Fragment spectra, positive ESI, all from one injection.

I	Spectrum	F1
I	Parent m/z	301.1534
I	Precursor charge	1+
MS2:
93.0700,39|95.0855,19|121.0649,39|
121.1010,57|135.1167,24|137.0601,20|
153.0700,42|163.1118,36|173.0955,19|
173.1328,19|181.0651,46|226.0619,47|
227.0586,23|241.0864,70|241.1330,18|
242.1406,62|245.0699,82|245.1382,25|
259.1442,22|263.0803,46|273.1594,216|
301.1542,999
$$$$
Mass differences fit CO to 273.1594. By mass alone: 173.1328 C13H17+, 163.1118 C11H15O+, 137.0601 C8H9O2+, 135.1167 C10H15+, 121.1010 C9H13+, 121.0649 C8H9O+, 95.0855 C7H11+, 93.0700 C7H9+. Formula: undetermined. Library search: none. Observed at 4.4 min.

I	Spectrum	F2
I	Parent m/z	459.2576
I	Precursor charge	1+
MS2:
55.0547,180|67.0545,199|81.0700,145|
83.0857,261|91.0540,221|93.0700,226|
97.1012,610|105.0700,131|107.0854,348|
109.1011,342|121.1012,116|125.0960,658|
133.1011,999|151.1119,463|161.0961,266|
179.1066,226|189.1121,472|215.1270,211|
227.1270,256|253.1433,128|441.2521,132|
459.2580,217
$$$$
Tentative composition C23H39O9+. Observed at 4.5 min.
Peak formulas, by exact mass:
- 459.2580: C23H39O9+ precursor
- 253.1433: C14H21O4+
- 227.1270: C12H19O4+
- 215.1270: C11H19O4+
- 189.1121: C9H17O4+
- 179.1066: C11H15O2+
- 161.0961: C11H13O+
- 151.1119: C10H15O+
- 133.1011: C10H13+
- 125.0960: C8H13O+
- 121.1012: C9H13+
- 109.1011: C8H13+
- 107.0854: C8H11+
- 105.0700: C8H9+
- 97.1012: C7H13+
- 93.0700: C7H9+
- 91.0540: C7H7+
- 83.0857: C6H11+
- 81.0700: C6H9+
- 67.0545: C5H7+
- 55.0547: C4H7+

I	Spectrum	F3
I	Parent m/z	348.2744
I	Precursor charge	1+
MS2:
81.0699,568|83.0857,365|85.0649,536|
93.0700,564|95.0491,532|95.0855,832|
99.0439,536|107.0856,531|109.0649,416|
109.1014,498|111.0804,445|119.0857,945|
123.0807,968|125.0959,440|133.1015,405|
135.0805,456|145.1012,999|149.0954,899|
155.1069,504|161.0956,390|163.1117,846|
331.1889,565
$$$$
Tentative composition C18H38NO5+. This scan alone may not settle the call. Observed at 4.4 min.
Peak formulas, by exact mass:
- 163.1117: C11H15O+
- 161.0956: C11H13O+
- 155.1069: C9H15O2+
- 149.0954: C10H13O+
- 145.1012: C11H13+
- 135.0805: C9H11O+
- 133.1015: C10H13+
- 125.0959: C8H13O+
- 123.0807: C8H11O+
- 119.0857: C9H11+
- 111.0804: C7H11O+
- 109.1014: C8H13+
- 109.0649: C7H9O+
- 107.0856: C8H11+
- 99.0439: C5H7O2+
- 95.0855: C7H11+
- 95.0491: C6H7O+
- 93.0700: C7H9+
- 85.0649: C5H9O+
- 83.0857: C6H11+
- 81.0699: C6H9+

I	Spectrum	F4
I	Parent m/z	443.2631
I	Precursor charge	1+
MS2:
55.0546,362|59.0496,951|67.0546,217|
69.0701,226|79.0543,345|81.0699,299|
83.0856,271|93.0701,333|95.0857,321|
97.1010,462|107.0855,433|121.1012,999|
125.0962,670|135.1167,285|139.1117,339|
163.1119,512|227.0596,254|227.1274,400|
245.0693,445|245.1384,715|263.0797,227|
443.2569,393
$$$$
Candidate ion formulas, none certain: C23H39O8+ 0.75. If C23H39O8+: fragment formulas: 245.1384 C12H21O5+, 227.1274 C12H19O4+, 163.1119 C11H15O+, 139.1117 C9H15O+, 135.1167 C10H15+, 125.0962 C8H13O+, 121.1012 C9H13+, 107.0855 C8H11+, 97.1010 C7H13+, 95.0857 C7H11+, 93.0701 C7H9+, 83.0856 C6H11+, 81.0699 C6H9+, 79.0543 C6H7+, 69.0701 C5H9+, 67.0546 C5H7+, 59.0496 C3H7O+, 55.0546 C4H7+. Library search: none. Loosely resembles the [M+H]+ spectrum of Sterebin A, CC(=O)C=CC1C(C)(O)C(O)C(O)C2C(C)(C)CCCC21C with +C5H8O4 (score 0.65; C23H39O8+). Observed at 4.4 min.

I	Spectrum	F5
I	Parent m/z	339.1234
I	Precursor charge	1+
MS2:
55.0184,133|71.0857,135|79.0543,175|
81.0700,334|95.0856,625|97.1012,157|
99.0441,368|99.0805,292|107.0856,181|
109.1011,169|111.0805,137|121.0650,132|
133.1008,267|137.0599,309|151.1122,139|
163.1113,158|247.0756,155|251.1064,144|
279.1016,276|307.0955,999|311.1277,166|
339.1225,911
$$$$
Ion C20H19O5+, likely [M+H-H2O]+ of C20H20O6; structure open. This scan alone may not settle the call. Observed at 4.5 min.
Chance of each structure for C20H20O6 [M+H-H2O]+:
- Balanophonin, COc1cc(C2Oc3c(OC)cc(C=CC=O)cc3C2CO)ccc1O, p=0.14
- COCc1c(-c2ccc(O)c(OC)c2)oc2c(O)cc(C=CCO)cc12, p=0.04
- COc1cc2c(cc1O)-c1c(OC)cc(C=CC=O)cc1C(CO)C2O, p=0.03
- something else, p=0.79
Peak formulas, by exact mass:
- 339.1225: C20H19O5+ precursor
- 311.1277: C19H19O4+ (loss of CO)
- 307.0955: C19H15O4+ (loss of CH4O)
- 279.1016: C18H15O3+ (loss of C2H4O2)
- 251.1064: C17H15O2+ (loss of C3H4O3)
- 247.0756: C17H11O2+ (loss of C3H8O3)
- 137.0599: C8H9O2+
- 133.1008: C10H13+
- 121.0650: C8H9O+
- 111.0805: C7H11O+
- 109.1011: C8H13+
- 107.0856: C8H11+
- 99.0805: C6H11O+
- 99.0441: C5H7O2+
- 95.0856: C7H11+
- 81.0700: C6H9+
- 79.0543: C6H7+
- 71.0857: C5H11+
- 55.0184: C3H3O+

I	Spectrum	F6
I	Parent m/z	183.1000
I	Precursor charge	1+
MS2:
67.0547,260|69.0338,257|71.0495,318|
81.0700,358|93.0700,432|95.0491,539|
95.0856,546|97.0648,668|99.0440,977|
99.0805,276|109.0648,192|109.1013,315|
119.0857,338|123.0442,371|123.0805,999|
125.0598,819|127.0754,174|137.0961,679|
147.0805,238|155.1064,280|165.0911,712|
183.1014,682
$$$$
Mass differences fit CO to 155.1064. By mass alone: 165.0911 C10H13O2+, 155.1064 C9H15O2+, 137.0961 C9H13O+, 127.0754 C7H11O2+, 125.0598 C7H9O2+, 123.0805 C8H11O+, 123.0442 C7H7O2+, 119.0857 C9H11+, 109.1013 C8H13+, 109.0648 C7H9O+, 99.0805 C6H11O+, 99.0440 C5H7O2+, 97.0648 C6H9O+, 95.0856 C7H11+, 95.0491 C6H7O+, 93.0700 C7H9+, 81.0700 C6H9+, 71.0495 C4H7O+, 69.0338 C4H5O+. Formula: undetermined. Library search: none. Observed at 4.4 min.

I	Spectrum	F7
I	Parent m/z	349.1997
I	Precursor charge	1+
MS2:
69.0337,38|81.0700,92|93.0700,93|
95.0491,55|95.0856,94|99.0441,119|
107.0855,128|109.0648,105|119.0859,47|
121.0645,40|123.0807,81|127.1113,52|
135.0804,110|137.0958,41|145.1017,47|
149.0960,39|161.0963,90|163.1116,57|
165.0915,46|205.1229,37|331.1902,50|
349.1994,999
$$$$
Ion formula C20H29O5+; adduct and structure open. This scan alone may not settle the call. Observed at 4.5 min.
Peak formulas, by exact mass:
- 349.1994: C20H29O5+ precursor
- 331.1902: C20H27O4+ (loss of H2O)
- 205.1229: C13H17O2+
- 165.0915: C10H13O2+
- 163.1116: C11H15O+
- 161.0963: C11H13O+
- 149.0960: C10H13O+
- 145.1017: C11H13+
- 137.0958: C9H13O+
- 135.0804: C9H11O+
- 127.1113: C8H15O+
- 123.0807: C8H11O+
- 121.0645: C8H9O+
- 119.0859: C9H11+
- 109.0648: C7H9O+
- 107.0855: C8H11+
- 99.0441: C5H7O2+
- 95.0856: C7H11+
- 95.0491: C6H7O+
- 93.0700: C7H9+
- 81.0700: C6H9+
- 69.0337: C4H5O+

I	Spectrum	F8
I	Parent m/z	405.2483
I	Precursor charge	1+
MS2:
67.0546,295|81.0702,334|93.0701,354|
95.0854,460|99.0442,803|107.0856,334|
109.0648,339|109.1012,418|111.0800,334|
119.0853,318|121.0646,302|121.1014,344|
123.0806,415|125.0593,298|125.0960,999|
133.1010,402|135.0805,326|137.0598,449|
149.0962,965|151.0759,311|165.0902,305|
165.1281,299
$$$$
Ion C20H37O8+, likely [M+H]+ of C20H36O8; structure open. This scan alone may not settle the call. Observed at 4.4 min.
Peak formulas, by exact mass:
- 165.1281: C11H17O+
- 165.0902: C10H13O2+
- 151.0759: C9H11O2+
- 149.0962: C10H13O+
- 137.0598: C8H9O2+
- 135.0805: C9H11O+
- 133.1010: C10H13+
- 125.0960: C8H13O+
- 125.0593: C7H9O2+
- 123.0806: C8H11O+
- 121.1014: C9H13+
- 121.0646: C8H9O+
- 119.0853: C9H11+
- 111.0800: C7H11O+
- 109.1012: C8H13+
- 109.0648: C7H9O+
- 107.0856: C8H11+
- 99.0442: C5H7O2+
- 95.0854: C7H11+
- 93.0701: C7H9+
- 81.0702: C6H9+
- 67.0546: C5H7+

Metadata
Organism: Homo sapiens
MS platform: Q Exactive
This injection: extract: ethanol-water (9:1); time: visit 1; treatment: baseline (normal sleep); material: stool; method: C18 reverse phase, positive mode, Q Exactive
Project: ONR Primary - Stool
Accession: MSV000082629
